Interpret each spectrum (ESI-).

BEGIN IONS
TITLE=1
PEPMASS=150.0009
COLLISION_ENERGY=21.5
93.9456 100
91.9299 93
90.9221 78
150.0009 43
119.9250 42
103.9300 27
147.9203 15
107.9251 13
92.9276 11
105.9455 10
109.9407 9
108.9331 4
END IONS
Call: Likely inorganic or metal-containing ion. Estimated probability 0.80. The spectrum may be mixed. Retention 42 s.

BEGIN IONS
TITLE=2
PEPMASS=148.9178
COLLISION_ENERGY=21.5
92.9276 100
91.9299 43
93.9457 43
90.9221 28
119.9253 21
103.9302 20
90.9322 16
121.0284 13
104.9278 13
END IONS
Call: Likely inorganic or metal-containing ion. Estimated probability 0.80. Retention 42 s.

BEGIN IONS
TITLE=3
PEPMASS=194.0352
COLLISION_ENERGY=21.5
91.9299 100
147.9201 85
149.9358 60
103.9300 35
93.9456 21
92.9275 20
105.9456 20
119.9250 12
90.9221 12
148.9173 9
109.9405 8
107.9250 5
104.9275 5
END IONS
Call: Likely inorganic or metal-containing ion. Estimated probability 0.80. The spectrum may be mixed. Retention 43 s.

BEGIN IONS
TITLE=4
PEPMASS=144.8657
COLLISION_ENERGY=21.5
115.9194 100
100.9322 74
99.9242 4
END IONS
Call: Likely inorganic or metal-containing ion. Estimated probability 0.80. The spectrum may be mixed. Retention 43 s.

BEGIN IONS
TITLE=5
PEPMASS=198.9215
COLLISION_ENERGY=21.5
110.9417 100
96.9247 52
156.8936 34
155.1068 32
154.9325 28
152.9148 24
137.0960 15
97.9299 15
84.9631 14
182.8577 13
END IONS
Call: Likely inorganic or metal-containing ion. Estimated probability 0.80. The spectrum may be mixed. Retention 44 s.

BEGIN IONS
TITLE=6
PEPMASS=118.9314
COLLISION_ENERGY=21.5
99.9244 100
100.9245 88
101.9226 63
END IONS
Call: Likely inorganic or metal-containing ion. Estimated probability 0.80. The spectrum may be mixed. Retention 44 s.

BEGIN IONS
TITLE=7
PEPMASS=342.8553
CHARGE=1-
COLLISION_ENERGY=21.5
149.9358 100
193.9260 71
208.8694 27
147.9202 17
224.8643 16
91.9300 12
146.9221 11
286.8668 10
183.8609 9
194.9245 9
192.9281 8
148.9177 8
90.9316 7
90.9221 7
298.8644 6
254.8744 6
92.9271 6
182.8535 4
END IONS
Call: Likely inorganic or metal-containing ion. Estimated probability 0.80. Retention 45 s.

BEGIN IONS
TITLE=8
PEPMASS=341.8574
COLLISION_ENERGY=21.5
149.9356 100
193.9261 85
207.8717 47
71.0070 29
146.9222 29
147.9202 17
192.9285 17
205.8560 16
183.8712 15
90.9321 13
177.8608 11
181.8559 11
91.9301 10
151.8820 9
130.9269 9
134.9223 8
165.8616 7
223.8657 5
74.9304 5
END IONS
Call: Likely inorganic or metal-containing ion. Estimated probability 0.80. Retention 45 s.

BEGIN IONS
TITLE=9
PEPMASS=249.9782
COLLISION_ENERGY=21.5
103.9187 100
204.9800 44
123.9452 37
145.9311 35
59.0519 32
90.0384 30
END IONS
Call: Likely inorganic or metal-containing ion. Estimated probability 0.80. Retention 45 s.

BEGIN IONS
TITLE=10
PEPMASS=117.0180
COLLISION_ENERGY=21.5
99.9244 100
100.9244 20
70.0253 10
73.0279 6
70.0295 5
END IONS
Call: Likely inorganic or metal-containing ion. Estimated probability 0.80. The spectrum may be mixed. Retention 45 s.

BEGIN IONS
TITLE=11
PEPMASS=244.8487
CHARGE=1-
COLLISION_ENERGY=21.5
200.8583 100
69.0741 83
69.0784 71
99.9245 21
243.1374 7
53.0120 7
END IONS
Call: Likely inorganic or metal-containing ion. A better scan would help confirm this. Estimated probability 0.78. Retention 46 s.

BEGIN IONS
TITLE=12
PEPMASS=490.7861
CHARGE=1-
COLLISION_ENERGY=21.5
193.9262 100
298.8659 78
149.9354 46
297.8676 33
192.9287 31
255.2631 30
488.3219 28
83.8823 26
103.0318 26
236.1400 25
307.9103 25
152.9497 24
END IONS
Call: Likely inorganic or metal-containing ion. Estimated probability 0.65. Retention 46 s.

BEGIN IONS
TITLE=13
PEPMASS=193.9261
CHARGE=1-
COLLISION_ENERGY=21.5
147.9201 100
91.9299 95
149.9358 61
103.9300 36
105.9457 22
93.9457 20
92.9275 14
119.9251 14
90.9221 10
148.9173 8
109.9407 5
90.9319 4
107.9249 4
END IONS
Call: Likely inorganic or metal-containing ion. Estimated probability 0.80. Retention 46 s.

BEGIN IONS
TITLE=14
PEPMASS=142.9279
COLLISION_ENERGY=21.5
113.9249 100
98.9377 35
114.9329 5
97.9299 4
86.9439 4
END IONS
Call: Likely inorganic or metal-containing ion. A better scan would help confirm this. Estimated probability 0.78. Retention 46 s.

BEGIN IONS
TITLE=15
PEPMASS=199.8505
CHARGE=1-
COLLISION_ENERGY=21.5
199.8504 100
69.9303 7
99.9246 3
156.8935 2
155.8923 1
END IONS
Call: Likely inorganic or metal-containing ion. Estimated probability 0.65. Retention 46 s.

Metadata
Sample origin: Solanum lycopersicum
MS platform: Thermo Q Exactive Plus Orbitrap
Run details: strain: Moneymaker; treatment: hypoxia (48 h waterlogging); method: C30 reversed phase, negative mode; material: roots; extract: isopropanol/chloroform/methanol lipid extraction; chromatography: Reversed phase; Thermo Accucore C30 (150 x 2.1mm,2.6um)
Project: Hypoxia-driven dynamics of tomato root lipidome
